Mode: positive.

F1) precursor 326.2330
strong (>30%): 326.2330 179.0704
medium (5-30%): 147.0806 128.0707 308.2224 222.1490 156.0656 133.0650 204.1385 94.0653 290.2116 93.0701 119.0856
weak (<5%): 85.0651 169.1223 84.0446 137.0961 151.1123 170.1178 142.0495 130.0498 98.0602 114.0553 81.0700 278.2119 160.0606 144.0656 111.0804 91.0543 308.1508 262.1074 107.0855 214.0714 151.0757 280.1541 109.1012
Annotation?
Likely formula C18H31NO4 ([M+H]+, ion C18H32NO4+). (p = 0.76). Retention 3.2 min.

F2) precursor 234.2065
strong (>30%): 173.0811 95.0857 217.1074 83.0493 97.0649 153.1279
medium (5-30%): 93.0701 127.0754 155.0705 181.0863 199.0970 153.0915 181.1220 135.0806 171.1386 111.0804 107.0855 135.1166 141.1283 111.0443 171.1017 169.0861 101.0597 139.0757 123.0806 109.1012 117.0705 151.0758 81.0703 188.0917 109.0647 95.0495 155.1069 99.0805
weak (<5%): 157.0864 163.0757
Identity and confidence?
No annotation. Retention 3.3 min.

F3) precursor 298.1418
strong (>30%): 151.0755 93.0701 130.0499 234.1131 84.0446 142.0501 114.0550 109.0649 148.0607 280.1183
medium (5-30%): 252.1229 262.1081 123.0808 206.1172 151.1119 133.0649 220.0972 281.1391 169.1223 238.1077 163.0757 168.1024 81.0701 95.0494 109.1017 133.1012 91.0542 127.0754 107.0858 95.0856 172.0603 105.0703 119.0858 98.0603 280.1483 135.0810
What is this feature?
Ion formula probably C13H25KNO4+. Another ion of the same compound would help confirm this. (p = 0.62). Retention 3.3 min.

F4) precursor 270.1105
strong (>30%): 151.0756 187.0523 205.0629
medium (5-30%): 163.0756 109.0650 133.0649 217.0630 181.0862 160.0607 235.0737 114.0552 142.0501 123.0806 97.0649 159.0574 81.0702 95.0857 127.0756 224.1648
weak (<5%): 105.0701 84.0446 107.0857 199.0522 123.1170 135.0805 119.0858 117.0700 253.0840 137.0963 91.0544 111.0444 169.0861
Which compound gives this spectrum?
Candidate ion formulas, none certain: C9H21NO6P+ (score 0.63, explains 97%); C11H21KNO4+ (score 0.08, explains 97%). If right, neutral C9H20NO6P, [M+H]+. If C9H21NO6P+: assigned ions: 205.0629 C8H14O4P+, 187.0523 C8H12O3P+, 109.0650 C7H9O+. Losses from the precursor: H2O + NH3 to 235.0737. Retention 3.3 min.

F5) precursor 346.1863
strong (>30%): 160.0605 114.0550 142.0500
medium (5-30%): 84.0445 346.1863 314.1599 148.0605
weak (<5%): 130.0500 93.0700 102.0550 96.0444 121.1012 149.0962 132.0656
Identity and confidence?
Ion formula probably C16H28NO7+. This spectrum alone may not be enough to confirm it. (p = 0.78). Retention 3.3 min.

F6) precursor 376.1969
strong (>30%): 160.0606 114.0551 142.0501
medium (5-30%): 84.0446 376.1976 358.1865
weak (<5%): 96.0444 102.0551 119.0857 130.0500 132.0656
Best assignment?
Fragment formulas: 358.1865 C17H28NO7+, 160.0606 C6H10NO4+, 142.0501 C6H8NO3+, 114.0551 C5H8NO2+, 84.0446 C4H6NO+. Likely formula C17H29NO8 ([M+H]+, ion C17H30NO8+). Likely class: Carboxylic acids and derivatives. (p = 0.86). Retention 3.3 min.

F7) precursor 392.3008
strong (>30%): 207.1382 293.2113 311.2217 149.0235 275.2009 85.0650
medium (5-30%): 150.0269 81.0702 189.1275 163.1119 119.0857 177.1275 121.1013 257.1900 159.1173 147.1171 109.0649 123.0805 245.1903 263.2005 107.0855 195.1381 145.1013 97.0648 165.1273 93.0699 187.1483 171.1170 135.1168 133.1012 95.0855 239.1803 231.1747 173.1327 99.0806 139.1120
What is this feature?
Candidate ion formulas, none certain: C20H42NO6+ (score 0.77, explains 91%). If right, neutral C20H38O6, [M+NH4]+. If C20H42NO6+: fragment formulas: 311.2217 C18H31O4+, 293.2113 C18H29O3+, 275.2009 C18H27O2+, 207.1382 C13H19O2+. Retention 3.3 min.

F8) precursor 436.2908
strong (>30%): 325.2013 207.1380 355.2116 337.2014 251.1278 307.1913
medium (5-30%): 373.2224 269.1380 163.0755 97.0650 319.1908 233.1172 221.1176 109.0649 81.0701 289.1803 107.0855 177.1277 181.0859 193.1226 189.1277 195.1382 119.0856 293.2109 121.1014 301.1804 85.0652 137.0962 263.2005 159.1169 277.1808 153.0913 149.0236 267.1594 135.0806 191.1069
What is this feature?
Fragments: 355.2116 C19H31O6+, 337.2014 C19H29O5+, 325.2013 C18H29O5+, 207.1380 C13H19O2+. Ion formula probably C21H42NO8+. (p = 0.57). Retention 3.3 min.

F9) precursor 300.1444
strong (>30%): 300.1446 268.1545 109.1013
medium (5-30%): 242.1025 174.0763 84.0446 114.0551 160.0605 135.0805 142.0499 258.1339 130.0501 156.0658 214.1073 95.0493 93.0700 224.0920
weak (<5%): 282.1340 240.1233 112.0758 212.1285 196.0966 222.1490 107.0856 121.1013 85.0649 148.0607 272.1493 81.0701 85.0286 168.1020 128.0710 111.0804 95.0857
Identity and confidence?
Fragments: 242.1025 C11H16NO5+, 174.0763 C7H12NO4+, 109.1013 C8H13+, 84.0446 C4H6NO+. The ion is C14H22NO6+. (p = 0.98). Retention 3.4 min.

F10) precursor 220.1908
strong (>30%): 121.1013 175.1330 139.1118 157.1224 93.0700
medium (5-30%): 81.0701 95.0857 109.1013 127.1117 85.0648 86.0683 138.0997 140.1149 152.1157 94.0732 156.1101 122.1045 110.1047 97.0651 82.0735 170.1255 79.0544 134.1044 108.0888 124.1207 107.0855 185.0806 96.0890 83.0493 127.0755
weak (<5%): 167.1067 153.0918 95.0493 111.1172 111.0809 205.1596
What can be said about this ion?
Fragments: 175.1330 C9H19O3+, 157.1224 C9H17O2+, 139.1118 C9H15O+. Ion formula probably C11H26NO3+. (p = 0.78). Retention 3.4 min.

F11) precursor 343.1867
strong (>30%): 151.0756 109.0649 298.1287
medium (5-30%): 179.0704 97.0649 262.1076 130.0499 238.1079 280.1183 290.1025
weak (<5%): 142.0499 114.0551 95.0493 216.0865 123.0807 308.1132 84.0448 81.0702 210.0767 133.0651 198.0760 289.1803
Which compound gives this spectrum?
Main product ions: 298.1287 C14H20NO6+, 151.0756 C9H11O2+, 109.0649 C7H9O+. Ion formula probably C16H27N2O6+. (p = 0.84). Retention 3.4 min.

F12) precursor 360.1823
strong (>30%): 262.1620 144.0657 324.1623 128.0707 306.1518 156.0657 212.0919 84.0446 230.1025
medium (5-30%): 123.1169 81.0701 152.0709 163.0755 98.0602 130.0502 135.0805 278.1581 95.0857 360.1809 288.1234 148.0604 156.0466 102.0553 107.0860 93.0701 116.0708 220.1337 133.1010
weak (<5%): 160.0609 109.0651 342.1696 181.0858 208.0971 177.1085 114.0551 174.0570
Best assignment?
Losses from the precursor: 2 H2O to 324.1623, 3 H2O to 306.1518. Fragments with one fitting formula: 156.0657 C7H10NO3+, 144.0657 C6H10NO3+, 128.0707 C6H10NO2+. Retention 3.4 min.

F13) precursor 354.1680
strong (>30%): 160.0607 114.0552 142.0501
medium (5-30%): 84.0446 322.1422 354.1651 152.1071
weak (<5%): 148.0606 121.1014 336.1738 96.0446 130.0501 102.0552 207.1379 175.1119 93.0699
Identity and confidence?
Candidate ion formulas, none certain: C14H29NO7P+ (score 0.68, explains 92%). If C14H29NO7P+: main product ions: 160.0607 C6H10NO4+, 114.0552 C5H8NO2+. Losses from the precursor: CH4O to 322.1422. Retention 3.5 min.

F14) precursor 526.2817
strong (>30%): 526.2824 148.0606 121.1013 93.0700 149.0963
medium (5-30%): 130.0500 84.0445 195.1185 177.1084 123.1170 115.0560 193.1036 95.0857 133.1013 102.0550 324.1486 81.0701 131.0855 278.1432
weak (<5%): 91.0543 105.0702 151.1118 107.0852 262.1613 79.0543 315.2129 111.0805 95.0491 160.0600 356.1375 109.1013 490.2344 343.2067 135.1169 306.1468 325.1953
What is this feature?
Fragments with one fitting formula: 149.0963 C10H13O+, 148.0606 C5H10NO4+, 93.0700 C7H9+. Retention 3.5 min.

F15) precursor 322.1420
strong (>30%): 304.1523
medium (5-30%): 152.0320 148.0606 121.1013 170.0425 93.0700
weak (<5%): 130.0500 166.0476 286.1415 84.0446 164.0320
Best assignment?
Fragments with one fitting formula: 148.0606 C5H10NO4+, 93.0700 C7H9+. Retention 3.5 min.

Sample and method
Instrument: Q Exactive
Method: Q Exactive
Material: 7'-COOH-L-NGG
Run type: standard
Data set: 220420 PcuspJA EnvMetabOrbi
